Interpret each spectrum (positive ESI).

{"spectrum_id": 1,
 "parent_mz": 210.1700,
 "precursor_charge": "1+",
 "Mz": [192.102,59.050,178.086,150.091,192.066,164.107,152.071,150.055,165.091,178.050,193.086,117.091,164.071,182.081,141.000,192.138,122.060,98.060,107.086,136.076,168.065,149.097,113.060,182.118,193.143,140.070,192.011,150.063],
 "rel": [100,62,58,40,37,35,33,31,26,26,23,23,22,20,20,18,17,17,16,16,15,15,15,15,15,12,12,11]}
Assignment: Composition C9H24NO4+; not identified further. A better scan would help confirm this. RT = 191 s

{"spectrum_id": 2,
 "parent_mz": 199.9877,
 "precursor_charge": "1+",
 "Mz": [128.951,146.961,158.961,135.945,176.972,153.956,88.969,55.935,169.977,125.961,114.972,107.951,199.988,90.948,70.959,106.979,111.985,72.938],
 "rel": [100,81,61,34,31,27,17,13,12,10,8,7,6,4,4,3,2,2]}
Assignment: Likely inorganic or metal-containing ion. (p = 0.80). RT = 191 s

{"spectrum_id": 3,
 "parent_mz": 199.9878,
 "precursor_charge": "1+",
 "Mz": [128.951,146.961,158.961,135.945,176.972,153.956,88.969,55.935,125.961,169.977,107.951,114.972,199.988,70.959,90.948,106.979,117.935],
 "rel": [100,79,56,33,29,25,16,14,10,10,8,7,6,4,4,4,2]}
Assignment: Likely inorganic or metal-containing ion. (p = 0.80). RT = 177 s

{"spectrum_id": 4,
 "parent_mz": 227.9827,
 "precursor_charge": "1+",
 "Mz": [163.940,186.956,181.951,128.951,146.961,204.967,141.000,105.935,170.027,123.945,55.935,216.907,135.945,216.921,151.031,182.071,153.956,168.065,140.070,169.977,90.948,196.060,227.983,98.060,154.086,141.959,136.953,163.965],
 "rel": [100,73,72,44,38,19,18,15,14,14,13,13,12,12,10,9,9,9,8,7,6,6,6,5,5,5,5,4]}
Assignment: Likely inorganic or metal-containing ion. (p = 0.80). RT = 180 s

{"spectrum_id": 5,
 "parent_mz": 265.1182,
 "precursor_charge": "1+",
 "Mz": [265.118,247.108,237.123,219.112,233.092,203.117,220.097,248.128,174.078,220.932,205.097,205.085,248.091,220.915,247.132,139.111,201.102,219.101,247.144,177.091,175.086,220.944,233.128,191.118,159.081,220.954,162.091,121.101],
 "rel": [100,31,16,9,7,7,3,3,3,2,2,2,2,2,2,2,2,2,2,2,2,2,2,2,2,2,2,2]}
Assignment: Likely formula C13H16N2O4 ([M+H]+, ion C13H17N2O4+). (p = 0.89). RT = 179 s.
Peaks:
  265.118 = C13H17N2O4+ (precursor)
  248.091 = C13H14NO4+ (loss of NH3)
  247.108 = C13H15N2O3+ (loss of H2O)
  237.123 = C12H17N2O3+ (loss of CO)
  233.092 = C12H13N2O3+ (loss of CH4O)
  220.097 = C12H14NO3+ (loss of CH3NO)
  205.097 = C11H13N2O2+ (loss of C2H4O2)
  205.085 = C12H13O3+ (loss of CH4N2O)
  203.117 = C12H15N2O+ (loss of CH2O3)
  201.102 = C12H13N2O+ (loss of CH2O2 + H2O)
  191.118 = C11H15N2O+ (loss of C2H2O3)
  177.091 = C11H13O2+ (loss of C2H4N2O2)
  175.086 = C10H11N2O+ (loss of C3H6O3)
  162.091 = C10H12NO+ (loss of C3H5NO3)
  159.081 = C11H11O+ (loss of C2H6N2O3)
  139.111 = C9H15O+ (loss of C4H2N2O3)
  121.101 = C9H13+ (loss of C4H4N2O4)

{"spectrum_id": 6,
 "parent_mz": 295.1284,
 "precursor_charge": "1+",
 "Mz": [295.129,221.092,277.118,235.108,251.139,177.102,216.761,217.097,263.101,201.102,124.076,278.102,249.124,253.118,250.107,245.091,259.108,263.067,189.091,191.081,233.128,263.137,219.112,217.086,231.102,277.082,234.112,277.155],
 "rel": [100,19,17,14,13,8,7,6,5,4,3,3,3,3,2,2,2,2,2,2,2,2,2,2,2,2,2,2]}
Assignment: Likely formula C14H18N2O5 ([M+H]+, ion C14H19N2O5+). (p = 0.83). RT = 200 s.
Peaks:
  295.129 = C14H19N2O5+ (precursor)
  278.102 = C14H16NO5+ (loss of NH3)
  277.118 = C14H17N2O4+ (loss of H2O)
  259.108 = C14H15N2O3+ (loss of 2 H2O)
  253.118 = C12H17N2O4+ (loss of C2H2O)
  251.139 = C13H19N2O3+ (loss of CO2)
  250.107 = C13H16NO4+ (loss of CH3NO)
  249.124 = C13H17N2O3+ (loss of CH2O2)
  235.108 = C12H15N2O3+ (loss of C2H4O2)
  234.112 = C13H16NO3+ (loss of CH3NO2)
  233.128 = C13H17N2O2+ (loss of CH2O3)
  221.092 = C11H13N2O3+ (loss of C3H6O2)
  219.112 = C12H15N2O2+ (loss of C2H4O3)
  217.097 = C12H13N2O2+ (loss of C2H6O3)
  217.086 = C13H13O3+ (loss of CH6N2O2)
  201.102 = C12H13N2O+ (loss of C2H6O4)
  191.081 = C10H11N2O2+ (loss of C4H8O3)
  189.091 = C12H13O2+ (loss of C2H6N2O3)
  177.102 = C10H13N2O+ (loss of C4H6O4)
  124.076 = C7H10NO+ (loss of C7H9NO4)

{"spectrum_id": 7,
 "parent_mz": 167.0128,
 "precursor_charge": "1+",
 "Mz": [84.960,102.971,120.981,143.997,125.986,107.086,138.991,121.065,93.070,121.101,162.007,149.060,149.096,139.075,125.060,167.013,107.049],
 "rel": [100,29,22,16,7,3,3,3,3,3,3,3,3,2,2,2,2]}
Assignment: Likely inorganic or metal-containing ion. (p = 0.80). RT = 180 s

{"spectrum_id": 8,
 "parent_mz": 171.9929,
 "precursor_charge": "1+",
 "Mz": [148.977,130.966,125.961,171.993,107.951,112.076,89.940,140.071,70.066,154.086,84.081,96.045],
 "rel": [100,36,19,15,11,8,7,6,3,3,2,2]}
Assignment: Likely inorganic or metal-containing ion. (p = 0.80). RT = 179 s

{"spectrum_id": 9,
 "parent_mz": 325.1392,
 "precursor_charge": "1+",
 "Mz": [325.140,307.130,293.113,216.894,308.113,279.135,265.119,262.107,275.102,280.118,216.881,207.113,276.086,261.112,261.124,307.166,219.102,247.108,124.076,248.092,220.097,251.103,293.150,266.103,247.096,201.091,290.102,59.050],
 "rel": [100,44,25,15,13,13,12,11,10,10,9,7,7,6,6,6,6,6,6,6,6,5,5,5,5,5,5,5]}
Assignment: Tentative composition C15H21N2O6+. A better scan would help confirm this. (p = 0.86). RT = 194 s.
Peaks:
  325.140 = C15H21N2O6+ (precursor)
  308.113 = C15H18NO6+ (loss of NH3)
  307.130 = C15H19N2O5+ (loss of H2O)
  293.113 = C14H17N2O5+ (loss of CH4O)
  290.102 = C15H16NO5+ (loss of H2O + NH3)
  280.118 = C14H18NO5+ (loss of CH3NO)
  279.135 = C14H19N2O4+ (loss of CH2O2)
  276.086 = C14H14NO5+ (loss of CH7NO)
  266.103 = C13H16NO5+ (loss of C2H5NO)
  265.119 = C13H17N2O4+ (loss of C2H4O2)
  262.107 = C14H16NO4+ (loss of CH5NO2)
  261.124 = C14H17N2O3+ (loss of CH2O2 + H2O)
  251.103 = C12H15N2O4+ (loss of C3H6O2)
  248.092 = C13H14NO4+ (loss of C2H7NO2)
  247.108 = C13H15N2O3+ (loss of C2H6O3)
  247.096 = C14H15O4+ (loss of CH6N2O2)
  220.097 = C12H14NO3+ (loss of C3H7NO3)
  219.102 = C13H15O3+ (loss of C2H6N2O3)
  207.113 = C11H15N2O2+ (loss of C4H6O4)
  201.091 = C13H13O2+ (loss of C2H8N2O4)
  124.076 = C7H10NO+
  59.050 = C3H7O+

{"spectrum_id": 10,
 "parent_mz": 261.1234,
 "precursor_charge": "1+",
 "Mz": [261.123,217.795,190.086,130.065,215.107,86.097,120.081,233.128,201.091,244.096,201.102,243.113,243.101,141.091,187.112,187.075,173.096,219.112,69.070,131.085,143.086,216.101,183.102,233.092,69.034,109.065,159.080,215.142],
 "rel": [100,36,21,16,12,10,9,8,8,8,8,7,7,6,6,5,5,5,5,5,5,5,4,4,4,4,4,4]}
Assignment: Tentative composition C14H17N2O3+. (p = 0.77). RT = 197 s.
Peaks:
  261.123 = C14H17N2O3+ (precursor)
  244.096 = C14H14NO3+ (loss of NH3)
  243.113 = C14H15N2O2+ (loss of H2O)
  233.128 = C13H17N2O2+ (loss of CO)
  233.092 = C12H13N2O3+ (loss of C2H4)
  219.112 = C12H15N2O2+ (loss of C2H2O)
  216.101 = C13H14NO2+ (loss of CH3NO)
  201.102 = C12H13N2O+ (loss of C2H4O2)
  201.091 = C13H13O2+ (loss of CH4N2O)
  190.086 = C11H12NO2+ (loss of C3H5NO)
  187.112 = C13H15O+ (loss of CH2N2O2)
  187.075 = C12H11O2+ (loss of C2H6N2O)
  183.102 = C10H15O3+ (loss of C4H2N2)
  173.096 = C12H13O+ (loss of C2H4N2O2)
  159.080 = C11H11O+ (loss of C3H6N2O2)
  143.086 = C11H11+ (loss of C3H6N2O3)
  141.091 = C8H13O2+ (loss of C6H4N2O)
  131.085 = C10H11+ (loss of C4H6N2O3)
  130.065 = C9H8N+ (loss of C5H9NO3)
  120.081 = C8H10N+ (loss of C6H7NO3)
  109.065 = C7H9O+ (loss of C7H8N2O2)
  86.097 = C5H12N+ (loss of C9H5NO3)
  69.070 = C5H9+ (loss of C9H8N2O3)
  69.034 = C4H5O+ (loss of C10H12N2O2)

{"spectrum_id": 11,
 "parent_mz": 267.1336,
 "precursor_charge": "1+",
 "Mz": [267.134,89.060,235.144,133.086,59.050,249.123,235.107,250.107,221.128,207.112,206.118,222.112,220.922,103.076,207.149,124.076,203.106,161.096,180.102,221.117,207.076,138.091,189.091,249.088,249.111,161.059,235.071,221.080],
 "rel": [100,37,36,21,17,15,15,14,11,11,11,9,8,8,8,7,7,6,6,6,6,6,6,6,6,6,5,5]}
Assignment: Likely formula C13H18N2O4 ([M+H]+, ion C13H19N2O4+). (p = 0.71). RT = 200 s.
Peaks:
  267.134 = C13H19N2O4+ (precursor)
  250.107 = C13H16NO4+ (loss of NH3)
  249.123 = C13H17N2O3+ (loss of H2O)
  235.107 = C12H15N2O3+ (loss of CH4O)
  222.112 = C12H16NO3+ (loss of CH3NO)
  221.128 = C12H17N2O2+ (loss of CH2O2)
  221.080 = C12H13O4+ (loss of CH6N2)
  207.112 = C11H15N2O2+ (loss of C2H4O2)
  207.076 = C10H11N2O3+ (loss of C3H8O)
  206.118 = C12H16NO2+ (loss of CH3NO2)
  189.091 = C12H13O2+ (loss of CH6N2O2)
  180.102 = C10H14NO2+ (loss of C3H5NO2)
  161.096 = C11H13O+ (loss of C2H6N2O3)
  161.059 = C10H9O2+ (loss of C3H10N2O2)
  138.091 = C8H12NO+ (loss of C5H7NO3)
  133.086 = C6H13O3+ (loss of C7H6N2O)
  124.076 = C7H10NO+ (loss of C6H9NO3)
  103.076 = C5H11O2+ (loss of C8H8N2O2)
  89.060 = C4H9O2+ (loss of C9H10N2O2)
  59.050 = C3H7O+

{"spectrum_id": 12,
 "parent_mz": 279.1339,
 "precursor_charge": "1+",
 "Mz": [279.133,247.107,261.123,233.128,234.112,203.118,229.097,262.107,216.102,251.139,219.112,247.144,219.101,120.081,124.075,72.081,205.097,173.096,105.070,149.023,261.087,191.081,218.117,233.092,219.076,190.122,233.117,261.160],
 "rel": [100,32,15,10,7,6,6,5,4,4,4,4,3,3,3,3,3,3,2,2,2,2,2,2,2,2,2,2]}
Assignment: Tentative composition C14H19N2O4+. (p = 0.90). RT = 184 s.
Peaks:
  279.133 = C14H19N2O4+ (precursor)
  262.107 = C14H16NO4+ (loss of NH3)
  261.123 = C14H17N2O3+ (loss of H2O)
  251.139 = C13H19N2O3+ (loss of CO)
  247.107 = C13H15N2O3+ (loss of CH4O)
  234.112 = C13H16NO3+ (loss of CH3NO)
  233.128 = C13H17N2O2+ (loss of CH2O2)
  233.092 = C12H13N2O3+ (loss of C2H6O)
  229.097 = C13H13N2O2+ (loss of CH6O2)
  219.112 = C12H15N2O2+ (loss of C2H4O2)
  219.076 = C11H11N2O3+ (loss of C3H8O)
  218.117 = C13H16NO2+ (loss of CH3NO2)
  216.102 = C13H14NO2+ (loss of CH5NO2)
  205.097 = C11H13N2O2+ (loss of C3H6O2)
  203.118 = C12H15N2O+ (loss of C2H4O3)
  191.081 = C10H11N2O2+ (loss of C4H8O2)
  190.122 = C12H16NO+ (loss of C2H3NO3)
  173.096 = C12H13O+ (loss of C2H6N2O3)
  149.023 = C8H5O3+ (loss of C6H14N2O)
  124.075 = C7H10NO+ (loss of C7H9NO3)
  120.081 = C8H10N+ (loss of C6H9NO4)
  105.070 = C8H9+ (loss of C6H10N2O4)
  72.081 = C4H10N+

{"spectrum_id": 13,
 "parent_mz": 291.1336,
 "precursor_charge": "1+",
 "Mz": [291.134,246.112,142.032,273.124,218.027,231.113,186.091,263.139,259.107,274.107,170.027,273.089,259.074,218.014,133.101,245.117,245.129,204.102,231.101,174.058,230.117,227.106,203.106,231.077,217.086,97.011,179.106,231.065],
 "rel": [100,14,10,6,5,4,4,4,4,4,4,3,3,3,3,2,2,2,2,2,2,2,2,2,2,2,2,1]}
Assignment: Tentative composition C15H19N2O4+. (p = 0.65). RT = 201 s.
Peaks:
  291.134 = C15H19N2O4+ (precursor)
  273.124 = C15H17N2O3+ (loss of H2O)
  263.139 = C14H19N2O3+ (loss of CO)
  259.107 = C14H15N2O3+ (loss of CH4O)
  246.112 = C14H16NO3+ (loss of CH3NO)
  245.129 = C14H17N2O2+ (loss of CH2O2)
  231.113 = C13H15N2O2+ (loss of C2H4O2)
  231.077 = C12H11N2O3+ (loss of C3H8O)
  231.065 = C13H11O4+ (loss of C2H8N2)
  230.117 = C14H16NO2+ (loss of CH3NO2)
  217.086 = C13H13O3+ (loss of C2H6N2O)
  204.102 = C12H14NO2+ (loss of C3H5NO2)
  203.106 = C13H15O2+ (loss of C2H4N2O2)
  186.091 = C12H12NO+ (loss of C3H7NO3)
  179.106 = C11H15O2+ (loss of C4H4N2O2)
  133.101 = C10H13+ (loss of C5H6N2O4)

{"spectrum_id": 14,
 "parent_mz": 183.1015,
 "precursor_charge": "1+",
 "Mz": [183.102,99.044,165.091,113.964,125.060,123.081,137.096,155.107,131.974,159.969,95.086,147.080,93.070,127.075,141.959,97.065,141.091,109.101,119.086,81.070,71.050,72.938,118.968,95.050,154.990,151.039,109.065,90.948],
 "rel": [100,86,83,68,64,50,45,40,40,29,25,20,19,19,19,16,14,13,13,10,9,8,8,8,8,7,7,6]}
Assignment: Likely formula C10H14O3 ([M+H]+, ion C10H15O3+). (p = 0.84). RT = 181 s.
Peaks:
  183.102 = C10H15O3+ (precursor)
  165.091 = C10H13O2+ (loss of H2O)
  155.107 = C9H15O2+ (loss of CO)
  147.080 = C10H11O+ (loss of 2 H2O)
  141.091 = C8H13O2+ (loss of C2H2O)
  137.096 = C9H13O+ (loss of CH2O2)
  127.075 = C7H11O2+ (loss of C3H4O)
  125.060 = C7H9O2+ (loss of C3H6O)
  123.081 = C8H11O+ (loss of C2H4O2)
  119.086 = C9H11+ (loss of CH2O2 + H2O)
  109.101 = C8H13+ (loss of C2H2O3)
  109.065 = C7H9O+ (loss of C3H6O2)
  99.044 = C5H7O2+ (loss of C5H8O)
  97.065 = C6H9O+ (loss of C4H6O2)
  95.086 = C7H11+ (loss of C3H4O3)
  95.050 = C6H7O+ (loss of C4H8O2)
  93.070 = C7H9+ (loss of C3H6O3)
  81.070 = C6H9+ (loss of C4H6O3)
  71.050 = C4H7O+ (loss of C6H8O2)

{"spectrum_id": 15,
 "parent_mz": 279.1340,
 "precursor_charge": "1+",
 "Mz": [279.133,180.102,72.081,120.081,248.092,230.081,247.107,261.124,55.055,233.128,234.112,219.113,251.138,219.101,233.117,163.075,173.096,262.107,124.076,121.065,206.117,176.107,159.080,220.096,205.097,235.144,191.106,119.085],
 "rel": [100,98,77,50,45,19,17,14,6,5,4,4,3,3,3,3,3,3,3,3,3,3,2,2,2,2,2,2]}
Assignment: Likely formula C14H18N2O4 ([M+H]+, ion C14H19N2O4+). Likely class: Carboxylic acids and derivatives. (p = 0.86). RT = 190 s.
Peaks:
  279.133 = C14H19N2O4+ (precursor)
  261.124 = C14H17N2O3+ (loss of H2O)
  248.092 = C13H14NO4+ (loss of CH5N)
  247.107 = C13H15N2O3+ (loss of CH4O)
  233.128 = C13H17N2O2+ (loss of CH2O2)
  230.081 = C13H12NO3+ (loss of CH7NO)
  219.113 = C12H15N2O2+ (loss of C2H4O2)
  180.102 = C10H14NO2+ (loss of C4H5NO2)
  120.081 = C8H10N+ (loss of C6H9NO4)
  72.081 = C4H10N+
  55.055 = C4H7+

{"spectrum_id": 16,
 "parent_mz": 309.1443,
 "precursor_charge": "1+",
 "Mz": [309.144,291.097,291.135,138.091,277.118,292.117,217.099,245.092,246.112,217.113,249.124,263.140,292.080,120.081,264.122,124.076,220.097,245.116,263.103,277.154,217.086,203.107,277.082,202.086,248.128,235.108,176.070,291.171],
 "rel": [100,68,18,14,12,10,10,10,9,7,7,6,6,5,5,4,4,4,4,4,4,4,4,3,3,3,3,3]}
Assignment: Likely formula C15H20N2O5 ([M+H]+, ion C15H21N2O5+). RT = 190 s

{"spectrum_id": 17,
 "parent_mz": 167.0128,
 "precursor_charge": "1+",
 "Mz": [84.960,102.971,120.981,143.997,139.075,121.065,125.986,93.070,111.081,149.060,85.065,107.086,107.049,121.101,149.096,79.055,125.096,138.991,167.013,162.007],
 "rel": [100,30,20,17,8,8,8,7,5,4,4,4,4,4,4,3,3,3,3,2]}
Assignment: Likely inorganic or metal-containing ion. (p = 0.80). RT = 195 s

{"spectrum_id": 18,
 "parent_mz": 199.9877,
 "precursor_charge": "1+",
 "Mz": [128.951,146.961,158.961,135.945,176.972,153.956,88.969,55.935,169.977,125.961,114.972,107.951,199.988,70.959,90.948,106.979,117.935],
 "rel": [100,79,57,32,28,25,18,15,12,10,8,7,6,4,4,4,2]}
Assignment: Likely inorganic or metal-containing ion. (p = 0.80). RT = 182 s

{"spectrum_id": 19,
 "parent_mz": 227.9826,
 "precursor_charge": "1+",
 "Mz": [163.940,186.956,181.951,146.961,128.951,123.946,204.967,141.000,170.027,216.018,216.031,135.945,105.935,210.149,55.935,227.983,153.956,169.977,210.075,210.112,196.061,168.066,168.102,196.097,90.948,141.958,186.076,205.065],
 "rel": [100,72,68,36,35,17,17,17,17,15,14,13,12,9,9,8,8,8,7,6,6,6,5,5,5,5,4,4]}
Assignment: Likely inorganic or metal-containing ion. (p = 0.80). RT = 193 s

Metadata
Source given for the study: environmental samples
Sample: method: laboratory 8; material: algae extract 15% in marine DOM; extract: PPL solid-phase extraction
Project: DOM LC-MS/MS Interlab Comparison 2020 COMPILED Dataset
